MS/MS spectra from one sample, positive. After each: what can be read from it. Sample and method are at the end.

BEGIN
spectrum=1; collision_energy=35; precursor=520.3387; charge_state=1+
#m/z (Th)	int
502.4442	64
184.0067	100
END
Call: Tentative composition C26H51NO7P+. This scan alone may not settle the call. Observed at 4890 s.

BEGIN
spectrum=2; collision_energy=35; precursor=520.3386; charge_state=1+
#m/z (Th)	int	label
503.4119	19
502.4011	63
185.1331	6	C14H17+
184.0279	100	C8H9O3P+•
END
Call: Tentative composition C26H51NO7P+. This scan alone may not settle the call. Observed at 4892 s.

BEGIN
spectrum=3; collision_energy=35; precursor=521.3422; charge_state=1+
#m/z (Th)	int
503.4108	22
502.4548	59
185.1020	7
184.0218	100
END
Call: Tentative composition C26H51NO7P+. The selected precursor is its M+1 isotope peak. Observed at 4894 s.

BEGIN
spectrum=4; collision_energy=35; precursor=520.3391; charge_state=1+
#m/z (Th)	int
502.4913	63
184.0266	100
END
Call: Tentative composition C26H51NO7P+. This scan alone may not settle the call. Observed at 4910 s.

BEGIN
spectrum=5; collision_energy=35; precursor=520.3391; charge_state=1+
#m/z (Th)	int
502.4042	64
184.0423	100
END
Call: Tentative composition C26H51NO7P+. This scan alone may not settle the call. Observed at 4912 s.

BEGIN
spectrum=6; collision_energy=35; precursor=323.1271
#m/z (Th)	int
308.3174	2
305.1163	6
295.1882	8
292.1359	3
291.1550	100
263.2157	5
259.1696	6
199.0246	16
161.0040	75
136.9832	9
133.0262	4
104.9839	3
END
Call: Tentative composition C20H19O4+. This scan alone may not settle the call. Some main peaks are unassigned, so the spectrum may be mixed. Observed at 4916 s.

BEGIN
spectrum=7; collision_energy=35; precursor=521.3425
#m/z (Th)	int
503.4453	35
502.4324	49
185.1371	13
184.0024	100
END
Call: Tentative composition C26H51NO7P+. The selected precursor is its M+1 isotope peak. The spectrum may be mixed. Observed at 4920 s.

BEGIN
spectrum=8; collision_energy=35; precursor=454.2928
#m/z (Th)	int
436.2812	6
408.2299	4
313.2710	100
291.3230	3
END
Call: Composition C21H45NO7P+; not identified further. Observed at 4924 s.

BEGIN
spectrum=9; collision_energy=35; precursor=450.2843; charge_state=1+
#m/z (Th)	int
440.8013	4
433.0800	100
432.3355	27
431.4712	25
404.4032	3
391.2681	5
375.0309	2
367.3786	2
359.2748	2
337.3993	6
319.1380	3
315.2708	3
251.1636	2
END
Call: Tentative composition C25H40NO6+. This ion alone may not settle the call. Some main peaks are unassigned, so the spectrum may be mixed. Observed at 4941 s.

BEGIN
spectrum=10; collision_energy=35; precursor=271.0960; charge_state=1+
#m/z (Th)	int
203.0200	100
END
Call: Tentative composition C16H15O4+. This scan alone may not settle the call. Some main peaks are unassigned, so the spectrum may be mixed. Observed at 4944 s.

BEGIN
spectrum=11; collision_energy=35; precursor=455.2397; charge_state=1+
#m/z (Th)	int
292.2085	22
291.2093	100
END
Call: Tentative composition C25H36NaO6+. This ion alone may not settle the call. Observed at 4953 s.

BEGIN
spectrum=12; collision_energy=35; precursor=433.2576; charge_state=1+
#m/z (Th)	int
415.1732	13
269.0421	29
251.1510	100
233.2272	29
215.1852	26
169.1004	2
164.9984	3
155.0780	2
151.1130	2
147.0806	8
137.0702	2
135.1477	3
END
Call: Tentative composition C25H37O6+. This scan alone may not settle the call. Observed at 4957 s.

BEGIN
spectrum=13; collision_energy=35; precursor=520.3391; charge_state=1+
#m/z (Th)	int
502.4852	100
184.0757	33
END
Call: Tentative composition C26H51NO7P+. Some main peaks are unassigned, so the spectrum may be mixed. Observed at 4964 s.

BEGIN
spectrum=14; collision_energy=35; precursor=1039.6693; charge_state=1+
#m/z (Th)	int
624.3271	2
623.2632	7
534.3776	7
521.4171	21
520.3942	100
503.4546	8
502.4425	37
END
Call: Tentative composition C52H101N2O14P2+. This ion alone may not settle the call. Some main peaks are unassigned, so the spectrum may be mixed. Observed at 4980 s.

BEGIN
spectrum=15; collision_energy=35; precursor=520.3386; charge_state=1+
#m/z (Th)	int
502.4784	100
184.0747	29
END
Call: Tentative composition C26H51NO7P+. Some main peaks are unassigned, so the spectrum may be mixed. Observed at 4986 s.

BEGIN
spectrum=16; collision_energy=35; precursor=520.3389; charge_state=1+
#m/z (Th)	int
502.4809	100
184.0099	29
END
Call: Tentative composition C26H51NO7P+. This scan alone may not settle the call. Some main peaks are unassigned, so the spectrum may be mixed. Observed at 4988 s.

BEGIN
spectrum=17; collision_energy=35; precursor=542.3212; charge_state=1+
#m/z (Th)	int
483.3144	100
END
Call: Tentative composition C26H50NNaO7P+. This ion alone may not settle the call. Observed at 4989 s.

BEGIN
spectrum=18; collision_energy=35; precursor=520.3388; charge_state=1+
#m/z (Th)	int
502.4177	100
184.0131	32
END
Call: Tentative composition C26H51NO7P+. Some main peaks are unassigned, so the spectrum may be mixed. Observed at 4990 s.

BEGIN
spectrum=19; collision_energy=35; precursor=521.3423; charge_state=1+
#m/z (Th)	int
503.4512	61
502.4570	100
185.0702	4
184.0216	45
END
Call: Tentative composition C26H51NO7P+. The selected precursor is its M+1 isotope peak. Observed at 4990 s.

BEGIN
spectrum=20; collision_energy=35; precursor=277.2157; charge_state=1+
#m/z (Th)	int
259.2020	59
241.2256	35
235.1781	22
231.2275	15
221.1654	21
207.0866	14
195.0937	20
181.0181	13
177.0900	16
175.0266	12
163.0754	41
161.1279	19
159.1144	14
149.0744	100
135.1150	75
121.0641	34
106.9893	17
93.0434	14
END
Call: Tentative composition C18H29O2+. Some main peaks are unassigned, so the spectrum may be mixed. Observed at 5010 s.

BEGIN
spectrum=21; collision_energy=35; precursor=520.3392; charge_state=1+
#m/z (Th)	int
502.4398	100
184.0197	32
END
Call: Tentative composition C26H51NO7P+. This scan alone may not settle the call. Some main peaks are unassigned, so the spectrum may be mixed. Observed at 5013 s.

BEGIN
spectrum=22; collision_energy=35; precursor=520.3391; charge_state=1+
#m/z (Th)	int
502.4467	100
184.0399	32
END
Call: Tentative composition C26H51NO7P+. This scan alone may not settle the call. Some main peaks are unassigned, so the spectrum may be mixed. Observed at 5015 s.

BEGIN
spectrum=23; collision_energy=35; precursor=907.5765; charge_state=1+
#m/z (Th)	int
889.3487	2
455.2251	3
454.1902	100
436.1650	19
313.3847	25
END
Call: A weak lead: LPE 16:0, C21H44NO7P, [2M+H]+. This ion alone may not settle the call. Observed at 5016 s.

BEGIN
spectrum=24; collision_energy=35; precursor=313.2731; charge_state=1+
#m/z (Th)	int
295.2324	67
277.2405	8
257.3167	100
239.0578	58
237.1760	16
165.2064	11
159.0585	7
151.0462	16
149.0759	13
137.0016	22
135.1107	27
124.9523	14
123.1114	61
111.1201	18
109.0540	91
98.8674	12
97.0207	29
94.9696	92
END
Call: Tentative composition C19H37O3+. This scan alone may not settle the call. Some main peaks are unassigned, so the spectrum may be mixed. Observed at 5019 s.

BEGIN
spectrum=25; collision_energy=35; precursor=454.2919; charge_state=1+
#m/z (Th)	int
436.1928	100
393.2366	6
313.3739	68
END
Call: Tentative composition C21H45NO7P+. This scan alone may not settle the call. Some main peaks are unassigned, so the spectrum may be mixed. Observed at 5024 s.

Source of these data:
Listed for the study as a whole: Petroselinum crispum, blank sample
Instrument: LTQ-FT (Thermo Fisher Scientific)
Sample metadata: tissue: shoot; treatment: cultivation shelf grown; cultivar: Paramount
Project: LC-MS analysis of parsley
